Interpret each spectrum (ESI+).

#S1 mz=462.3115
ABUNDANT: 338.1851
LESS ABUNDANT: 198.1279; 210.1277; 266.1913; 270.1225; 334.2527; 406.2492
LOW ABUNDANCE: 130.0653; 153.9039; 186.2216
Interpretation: [M+H]+ of C29H39N3O2, probably echinulin, C=CC(C)(C)c1[nH]c2c(CC=C(C)C)cc(CC=C(C)C)cc2c1CC1N=C(O)C(C)N=C1O. Class: Carboxylic acids and derivatives. Estimated probability 0.81. Observed at 11.1 min.
Possible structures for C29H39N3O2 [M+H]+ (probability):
  echinulin, C=CC(C)(C)c1[nH]c2c(CC=C(C)C)cc(CC=C(C)C)cc2c1CC1N=C(O)C(C)N=C1O: 81%
  C=CC(C)(C)c1[nH]c2cc(CC=C(C)C)c(CC=C(C)C)cc2c1CC1NC(=O)C(C)NC1=O: 4%
  other: 15%
Peak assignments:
  130.0653 C9H8N+ indolylmethyl (quinolinium)
  186.2216 C12H28N+
  198.1279 C14H16N+
  210.1277 C15H16N+
  266.1913 C19H24N+
  270.1225 C15H16N3O2+
  334.2527 C24H32N+
  338.1851 C20H24N3O2+
  406.2492 C25H32N3O2+ (C4H8 lost)

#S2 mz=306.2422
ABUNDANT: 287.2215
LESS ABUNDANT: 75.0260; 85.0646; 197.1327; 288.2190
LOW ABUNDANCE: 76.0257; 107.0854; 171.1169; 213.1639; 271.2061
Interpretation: Best ion formula, uncertain: C19H32NO2+. Much of the strong signal is not assigned to this ion. Observed at 11.2 min.

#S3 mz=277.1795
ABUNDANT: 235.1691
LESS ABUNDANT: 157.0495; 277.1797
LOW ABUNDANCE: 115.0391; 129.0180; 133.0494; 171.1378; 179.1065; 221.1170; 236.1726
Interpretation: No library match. Tentative formulas, best first: C17H25O3+, score 0.40. Neutral losses: C2H2O to 235.1691. Low-mass fragments fit 115.0391 C5H7O3+. Observed at 11.1 min.

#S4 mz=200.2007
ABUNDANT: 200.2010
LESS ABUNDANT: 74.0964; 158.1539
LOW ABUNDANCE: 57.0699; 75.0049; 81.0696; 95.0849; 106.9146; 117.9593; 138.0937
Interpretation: Likely formula C12H25NO ([M+H]+, ion C12H26NO+). Estimated probability 0.88. Observed at 12.3 min.
Possible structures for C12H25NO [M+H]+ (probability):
  N,N-diethyloctanamide, CCCCCCCC(=O)N(CC)CC: 40%
  N-methyl-N-propyloctanamide, CCCCCCCC(=O)N(C)CCC: 7%
  other: 53%
Peak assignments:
  57.0699 C4H9+
  74.0964 C4H12N+
  81.0696 C6H9+
  95.0849 C7H11+
  158.1539 C9H20NO+ (C3H6 lost)
  200.2010 precursor

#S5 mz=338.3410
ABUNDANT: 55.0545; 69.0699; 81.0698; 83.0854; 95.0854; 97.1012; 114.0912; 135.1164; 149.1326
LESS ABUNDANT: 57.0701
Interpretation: Likely formula C22H43NO ([M+H]+, ion C22H44NO+). Class: Fatty Acyls. Estimated probability 0.93. Observed at 14.2 min.
Peak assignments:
  55.0545 C4H7+
  57.0701 C4H9+
  69.0699 C5H9+
  81.0698 C6H9+
  83.0854 C6H11+
  95.0854 C7H11+
  97.1012 C7H13+
  114.0912 C6H12NO+
  135.1164 C10H15+
  149.1326 C11H17+

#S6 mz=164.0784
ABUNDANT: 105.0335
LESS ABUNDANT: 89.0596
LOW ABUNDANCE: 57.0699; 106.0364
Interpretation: Ion formula C10H11O2+; adduct and structure open. What was isolated is the M+1 isotope of that ion. Estimated probability 0.98. Observed at 11.1 min.

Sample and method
Organisms in the study include: Aspergillaceae sp., Meruliaceae sp.
Mass spectrometer: Q Exactive Plus
Extract: ethanol swab extract
Method: reverse phase LC-MS/MS, Q Exactive Plus
Material: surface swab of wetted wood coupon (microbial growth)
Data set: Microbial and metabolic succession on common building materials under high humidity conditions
Keywords: metabolomics, built environment, wood
